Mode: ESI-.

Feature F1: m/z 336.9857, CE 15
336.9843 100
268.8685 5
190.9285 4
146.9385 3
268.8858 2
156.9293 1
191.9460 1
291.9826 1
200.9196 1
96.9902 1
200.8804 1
Likely inorganic or metal-containing ion.

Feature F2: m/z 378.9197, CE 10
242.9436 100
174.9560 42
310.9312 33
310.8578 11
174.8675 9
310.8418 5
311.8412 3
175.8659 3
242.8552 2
Likely inorganic or metal-containing ion.

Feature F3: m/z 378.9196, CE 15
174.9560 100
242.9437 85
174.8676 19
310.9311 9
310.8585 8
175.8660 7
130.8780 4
Likely inorganic or metal-containing ion.

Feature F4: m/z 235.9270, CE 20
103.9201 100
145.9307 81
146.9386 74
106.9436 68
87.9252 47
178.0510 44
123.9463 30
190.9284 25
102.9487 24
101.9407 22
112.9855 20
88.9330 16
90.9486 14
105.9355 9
Likely inorganic or metal-containing ion.

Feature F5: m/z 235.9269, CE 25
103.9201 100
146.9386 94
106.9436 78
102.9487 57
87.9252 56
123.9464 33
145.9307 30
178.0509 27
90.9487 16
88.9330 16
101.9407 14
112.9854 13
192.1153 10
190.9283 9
Likely inorganic or metal-containing ion.

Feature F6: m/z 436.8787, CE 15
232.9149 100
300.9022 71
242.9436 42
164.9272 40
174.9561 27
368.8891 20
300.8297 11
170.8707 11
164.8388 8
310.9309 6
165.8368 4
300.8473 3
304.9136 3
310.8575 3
Likely inorganic or metal-containing ion.

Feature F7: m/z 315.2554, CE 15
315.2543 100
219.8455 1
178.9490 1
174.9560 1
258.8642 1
Composition C18H35O4-; not identified further. This scan alone may not settle the call.

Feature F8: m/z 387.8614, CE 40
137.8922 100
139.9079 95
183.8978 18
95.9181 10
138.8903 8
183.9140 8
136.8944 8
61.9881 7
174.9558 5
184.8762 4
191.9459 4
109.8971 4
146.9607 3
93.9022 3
Likely inorganic or metal-containing ion.

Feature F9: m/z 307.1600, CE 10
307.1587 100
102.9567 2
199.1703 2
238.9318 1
Composition C14H27O5S-; not identified further. This scan alone may not settle the call.

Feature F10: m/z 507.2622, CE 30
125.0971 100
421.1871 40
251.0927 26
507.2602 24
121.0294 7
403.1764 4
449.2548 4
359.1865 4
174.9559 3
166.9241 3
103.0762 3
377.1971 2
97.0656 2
Ranked ion formulas (unconfirmed): C27H39O9- (score 0.49, explains 89%); C28H35N4O5- (score 0.11, explains 89%). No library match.

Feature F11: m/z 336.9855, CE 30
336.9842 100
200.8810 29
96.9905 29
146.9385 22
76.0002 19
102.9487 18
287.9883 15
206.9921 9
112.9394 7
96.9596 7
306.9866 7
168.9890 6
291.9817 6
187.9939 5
Likely inorganic or metal-containing ion.

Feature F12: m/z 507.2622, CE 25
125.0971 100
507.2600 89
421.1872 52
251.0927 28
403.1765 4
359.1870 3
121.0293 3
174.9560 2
Ranked ion formulas (unconfirmed): C27H39O9- (score 0.49, explains 85%); C28H35N4O5- (score 0.10, explains 85%). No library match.

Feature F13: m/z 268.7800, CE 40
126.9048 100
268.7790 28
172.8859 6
Likely inorganic or metal-containing ion.

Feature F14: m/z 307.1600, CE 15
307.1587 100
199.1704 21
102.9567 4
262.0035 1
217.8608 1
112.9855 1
C14H27O5S-; most likely C14H28O5S as [M-H]-. No structure assigned. This scan alone may not settle the call.
Fragment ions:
  307.1587 C14H27O5S- (precursor)
  199.1704 C12H23O2-
Structure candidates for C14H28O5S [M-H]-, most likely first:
  2-dodecanoyloxyethanesulfonic acid, CCCCCCCCCCCC(=O)OCCS(=O)(=O)O: 46%
  something else: 54%

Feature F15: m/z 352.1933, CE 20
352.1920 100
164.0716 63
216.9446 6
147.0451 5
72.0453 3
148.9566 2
C22H26NO3-; most likely C22H27NO3 as [M-H]-. No structure assigned.
Fragment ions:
  352.1920 C22H26NO3- (precursor)
  164.0716 C9H10NO2-
  147.0451 C9H7O2-

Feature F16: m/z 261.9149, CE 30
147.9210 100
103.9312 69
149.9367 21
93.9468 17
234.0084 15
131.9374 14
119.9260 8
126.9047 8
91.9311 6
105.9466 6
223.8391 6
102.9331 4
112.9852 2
Likely inorganic or metal-containing ion.

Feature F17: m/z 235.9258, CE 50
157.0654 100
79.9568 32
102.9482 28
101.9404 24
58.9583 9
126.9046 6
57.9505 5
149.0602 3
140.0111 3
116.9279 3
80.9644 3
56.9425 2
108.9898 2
Likely inorganic or metal-containing ion.

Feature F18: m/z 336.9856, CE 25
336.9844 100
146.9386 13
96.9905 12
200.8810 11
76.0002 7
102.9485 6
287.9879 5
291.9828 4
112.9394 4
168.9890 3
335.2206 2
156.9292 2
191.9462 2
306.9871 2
Likely inorganic or metal-containing ion.

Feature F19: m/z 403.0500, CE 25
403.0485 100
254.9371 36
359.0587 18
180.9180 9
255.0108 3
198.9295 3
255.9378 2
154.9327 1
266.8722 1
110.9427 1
Likely inorganic or metal-containing ion.

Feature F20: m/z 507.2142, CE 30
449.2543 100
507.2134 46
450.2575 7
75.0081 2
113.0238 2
Ion formula probably C25H37ClNaO7-. Another ion of the same compound would help confirm this.
Fragment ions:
  507.2134 C25H37ClNaO7- (precursor)
  449.2543 C25H37O7-

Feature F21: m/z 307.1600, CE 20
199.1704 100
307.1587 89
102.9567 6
Tentatively 2-dodecanoyloxyethanesulfonic acid, CCCCCCCCCCCC(=O)OCCS(=O)(=O)O or a related isomer (C14H28O5S, [M-H]-). Likely class: Fatty Acyls.
Fragment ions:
  307.1587 C14H27O5S- (precursor)
  199.1704 C12H23O2-
Structure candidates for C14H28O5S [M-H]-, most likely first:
  2-dodecanoyloxyethanesulfonic acid, CCCCCCCCCCCC(=O)OCCS(=O)(=O)O: 51%
  something else: 49%

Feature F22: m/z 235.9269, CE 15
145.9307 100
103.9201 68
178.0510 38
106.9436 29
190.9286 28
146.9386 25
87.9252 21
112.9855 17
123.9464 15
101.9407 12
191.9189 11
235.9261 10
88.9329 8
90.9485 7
Likely inorganic or metal-containing ion.

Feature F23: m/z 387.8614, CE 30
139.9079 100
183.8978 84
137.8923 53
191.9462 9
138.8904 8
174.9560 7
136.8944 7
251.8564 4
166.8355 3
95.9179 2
Likely inorganic or metal-containing ion.

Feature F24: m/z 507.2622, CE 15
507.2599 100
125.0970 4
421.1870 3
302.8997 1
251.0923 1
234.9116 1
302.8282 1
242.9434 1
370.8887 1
Ranked ion formulas (unconfirmed): C20H44O12P- (score 0.10, explains 62%). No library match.

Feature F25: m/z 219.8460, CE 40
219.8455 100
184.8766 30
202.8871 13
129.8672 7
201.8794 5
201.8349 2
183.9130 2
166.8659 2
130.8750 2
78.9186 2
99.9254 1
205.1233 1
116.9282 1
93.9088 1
Likely inorganic or metal-containing ion.

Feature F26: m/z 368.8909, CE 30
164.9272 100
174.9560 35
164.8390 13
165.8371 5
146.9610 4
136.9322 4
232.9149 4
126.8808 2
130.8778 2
Likely inorganic or metal-containing ion.

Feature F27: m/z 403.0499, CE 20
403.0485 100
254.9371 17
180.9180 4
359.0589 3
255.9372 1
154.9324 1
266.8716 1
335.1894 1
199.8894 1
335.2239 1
Likely inorganic or metal-containing ion.

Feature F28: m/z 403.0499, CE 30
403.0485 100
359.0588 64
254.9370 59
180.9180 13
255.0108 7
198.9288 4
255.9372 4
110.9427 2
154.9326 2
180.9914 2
Likely inorganic or metal-containing ion.

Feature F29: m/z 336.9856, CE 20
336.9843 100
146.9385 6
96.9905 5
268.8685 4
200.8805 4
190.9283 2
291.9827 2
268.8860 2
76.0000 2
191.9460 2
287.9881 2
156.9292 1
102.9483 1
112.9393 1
Likely inorganic or metal-containing ion.

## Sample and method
Species named by the depositors: Homo sapiens
Title: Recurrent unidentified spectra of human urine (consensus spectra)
